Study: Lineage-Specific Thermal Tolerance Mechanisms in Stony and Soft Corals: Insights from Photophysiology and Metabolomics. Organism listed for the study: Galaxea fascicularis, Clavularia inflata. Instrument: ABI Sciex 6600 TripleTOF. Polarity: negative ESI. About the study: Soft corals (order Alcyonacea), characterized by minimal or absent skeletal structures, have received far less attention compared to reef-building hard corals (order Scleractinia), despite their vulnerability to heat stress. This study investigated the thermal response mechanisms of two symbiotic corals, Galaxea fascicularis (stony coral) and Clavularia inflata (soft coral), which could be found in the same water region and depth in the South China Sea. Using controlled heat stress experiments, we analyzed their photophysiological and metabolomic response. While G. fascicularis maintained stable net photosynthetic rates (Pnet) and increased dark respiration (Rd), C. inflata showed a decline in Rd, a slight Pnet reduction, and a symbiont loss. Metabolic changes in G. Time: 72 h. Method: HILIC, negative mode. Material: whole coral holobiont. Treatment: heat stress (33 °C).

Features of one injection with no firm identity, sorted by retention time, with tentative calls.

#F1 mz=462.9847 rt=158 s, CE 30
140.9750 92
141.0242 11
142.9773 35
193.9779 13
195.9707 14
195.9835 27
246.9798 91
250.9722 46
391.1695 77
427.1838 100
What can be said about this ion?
Reads as inorganic or metal-containing ion. A better scan would help confirm this. The spectrum may be mixed.

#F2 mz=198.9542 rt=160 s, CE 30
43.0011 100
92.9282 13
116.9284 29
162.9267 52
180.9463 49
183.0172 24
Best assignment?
Reads as inorganic or metal-containing ion. A better scan would help confirm this.

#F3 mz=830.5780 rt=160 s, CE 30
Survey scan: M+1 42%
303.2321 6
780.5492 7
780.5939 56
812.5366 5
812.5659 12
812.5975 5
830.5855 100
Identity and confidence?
Best ion formula, uncertain: C45H83NO10P-. The selected precursor is its M+2 isotope peak.

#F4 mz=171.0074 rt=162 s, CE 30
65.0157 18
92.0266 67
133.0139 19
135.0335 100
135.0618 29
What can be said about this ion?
C5H4ClN4O-; most likely C5H5ClN4O as [M-H]-. No structure assigned. Some main peaks are unassigned, so the spectrum may be mixed. The spectrum may be mixed.

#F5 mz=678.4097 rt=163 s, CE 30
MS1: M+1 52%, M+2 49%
218.1059 5
365.3205 26 C27H41-
365.3322 7
409.3125 75
583.3696 9
628.4183 100
628.4454 9
642.2286 14
671.5070 9
Annotation?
Tentatively CCC=CCC=CCC=CCC=CCC=CCC=CCC=CCCCCCC(=O)OCC(O)COC(OCC[N+](C)(C)C)C(=O)[O-] or a related isomer (C38H61NO7, [M+Cl]-).

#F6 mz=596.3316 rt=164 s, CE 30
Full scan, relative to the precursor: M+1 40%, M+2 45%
218.1024 10 C9H16NO5-
236.1128 6 C9H18NO6-
283.2391 19
327.2306 51 C22H31O2-
501.2702 5
546.3430 100 C31H48NO7- (loss of CH3Cl)
What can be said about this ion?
Tentatively LDGCC 22:6, CCC=CCC=CCC=CCC=CCC=CCC=CCCC(=O)OCC(O)COC(OCC[N+](C)(C)C)C(=O)[O-] or a related isomer (C32H51NO7, [M+Cl]-).

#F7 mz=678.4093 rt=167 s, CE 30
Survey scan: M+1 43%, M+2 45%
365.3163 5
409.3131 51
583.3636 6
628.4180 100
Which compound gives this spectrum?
Best ion formula, uncertain: C38H62ClNO5P-. Another ion of the same compound would help confirm this.

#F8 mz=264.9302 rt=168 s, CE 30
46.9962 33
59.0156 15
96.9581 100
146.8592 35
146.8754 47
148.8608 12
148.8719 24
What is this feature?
Reads as inorganic or metal-containing ion. A better scan would help confirm this. The spectrum may be mixed.

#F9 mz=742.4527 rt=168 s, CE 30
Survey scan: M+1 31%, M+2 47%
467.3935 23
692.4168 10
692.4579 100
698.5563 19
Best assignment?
Best ion formula, uncertain: C40H70ClNO7P-. A better scan would help confirm this.

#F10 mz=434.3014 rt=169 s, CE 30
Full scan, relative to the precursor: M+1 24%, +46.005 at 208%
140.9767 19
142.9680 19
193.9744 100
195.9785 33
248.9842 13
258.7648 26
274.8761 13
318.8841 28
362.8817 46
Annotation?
Best ion formula, uncertain: C22H45NO5P-. Another ion of the same compound would help confirm this. Some main peaks are unassigned, so the spectrum may be mixed.

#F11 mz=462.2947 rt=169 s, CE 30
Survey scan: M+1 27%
78.9574 2 O3P-
87.9732 1
140.0119 5 C2H7NO4P-
140.9758 3
142.9680 2
144.9717 1
193.9781 4
196.0378 17 C5H11NO5P-
248.9809 3
265.2447 1
265.2540 5 C18H33O-
265.2707 1
401.2360 12
401.2574 1
462.2954 100 precursor
Annotation?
C23H45NO6P-; most likely C23H46NO6P as [M-H]-. No structure assigned. Likely class: Glycerophospholipids.

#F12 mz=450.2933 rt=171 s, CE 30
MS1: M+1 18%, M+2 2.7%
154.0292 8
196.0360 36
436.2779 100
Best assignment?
The ion is C22H45NO6P-. A better scan would help confirm this.

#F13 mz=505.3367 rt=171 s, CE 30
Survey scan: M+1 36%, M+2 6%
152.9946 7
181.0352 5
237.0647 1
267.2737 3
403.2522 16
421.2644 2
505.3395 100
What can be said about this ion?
Tentative formulas, best first: C27H45N4O5- (87% of fragment height).

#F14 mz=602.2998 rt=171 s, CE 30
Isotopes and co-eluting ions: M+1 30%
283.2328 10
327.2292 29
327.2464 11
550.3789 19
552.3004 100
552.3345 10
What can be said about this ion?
Best ion formula, uncertain: C30H50ClNO7P-. A better scan would help confirm this.

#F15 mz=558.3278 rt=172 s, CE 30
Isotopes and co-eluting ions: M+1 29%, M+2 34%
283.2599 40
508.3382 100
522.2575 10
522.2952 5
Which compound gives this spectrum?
Tentatively the lipid LPC 18:0 (C26H54NO7P, [M+Cl]-).
